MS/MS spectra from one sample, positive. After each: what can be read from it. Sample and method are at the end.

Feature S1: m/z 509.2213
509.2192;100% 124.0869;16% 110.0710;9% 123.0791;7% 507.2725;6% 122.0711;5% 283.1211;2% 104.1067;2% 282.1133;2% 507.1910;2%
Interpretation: Small ions: 122.0711 C6H8N3+, 110.0710 C5H8N3+, 104.1067 C5H14NO+. tR 183 s.

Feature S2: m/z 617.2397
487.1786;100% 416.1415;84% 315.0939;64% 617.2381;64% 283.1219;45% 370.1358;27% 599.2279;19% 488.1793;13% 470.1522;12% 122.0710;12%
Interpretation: Losses from the precursor: H2O to 599.2279. Small ions: 122.0710 C6H8N3+. tR 170 s.

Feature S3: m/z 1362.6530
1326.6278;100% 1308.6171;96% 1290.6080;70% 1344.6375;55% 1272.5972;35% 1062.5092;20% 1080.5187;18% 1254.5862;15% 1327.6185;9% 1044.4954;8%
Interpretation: Losses from the precursor: H2O to 1344.6375, 2 H2O to 1326.6278, 3 H2O to 1308.6171. tR 184 s.

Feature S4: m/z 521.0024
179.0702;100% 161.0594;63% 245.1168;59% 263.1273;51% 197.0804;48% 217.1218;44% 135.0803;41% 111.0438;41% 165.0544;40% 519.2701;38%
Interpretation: Small ions: 135.0803 C9H11O+. tR 176 s.

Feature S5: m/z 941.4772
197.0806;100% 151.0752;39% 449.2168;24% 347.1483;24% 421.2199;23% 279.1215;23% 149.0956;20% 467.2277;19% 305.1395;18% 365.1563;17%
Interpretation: No annotation. tR 174 s.

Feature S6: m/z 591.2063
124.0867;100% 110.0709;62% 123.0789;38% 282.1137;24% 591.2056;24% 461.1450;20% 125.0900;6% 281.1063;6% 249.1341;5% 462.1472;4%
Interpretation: Small ions: 124.0867 C6H10N3+, 110.0709 C5H8N3+. tR 187 s.

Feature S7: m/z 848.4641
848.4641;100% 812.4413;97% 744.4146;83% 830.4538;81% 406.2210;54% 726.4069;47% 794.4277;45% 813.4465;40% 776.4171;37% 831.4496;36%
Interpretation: Losses from the precursor: H2O to 830.4538, 2 H2O to 812.4413. tR 172 s.

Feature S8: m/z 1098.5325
1080.5203;100% [C47H74N11O18+] 1062.5096;97% [C47H72N11O17+] 1063.5127;49% [C47H73N11O17+•] 1081.5238;48% 1044.4979;42% [C47H70N11O16+] 1045.5027;23% [C44H73N10O19+] 1026.4879;16% 1027.4922;9% [C44H71N10O18+] 1008.4752;7% 1009.4819;4% [C44H69N10O17+]
Interpretation: Likely CCCCCCCCCCCC(O)C(O)C(O)CC1CC(=O)NC(CO)C(=O)NC(C(O)c2ccc(O)cc2)C(=O)NC(CC(N)=O)C(=O)NCC(=O)NC(CC(N)=O)C(=O)NC(CO)C(=O)NC(C(O)C(N)=O)C(=O)N1 or a close isomer (C47H75N11O19, [M+H]+). Class: Peptidomimetics. tR 180 s.
Ranked candidates for C47H75N11O19 [M+H]+: CCCCCCCCCCCC(O)C(O)C(O)CC1CC(=O)NC(CO)C(=O)NC(C(O)c2ccc(O)cc2)C(=O)NC(CC(N)=O)C(=O)NCC(=O)NC(CC(N)=O)C(=O)NC(CO)C(=O)NC(C(O)C(N)=O)C(=O)N1: 73%; something else: 27%

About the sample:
Sample origin: Ostreopsis
Acquired on: LTQ Orbitrap Elite
Method: HCD 25 fragmentation
Material: culture supernatant
Extract: PPL solid phase extraction at pH 8
Dataset: Non-targted LC-MS/MS of Ostreopsis exometabolome from culture PPL extracts and PLTX standard
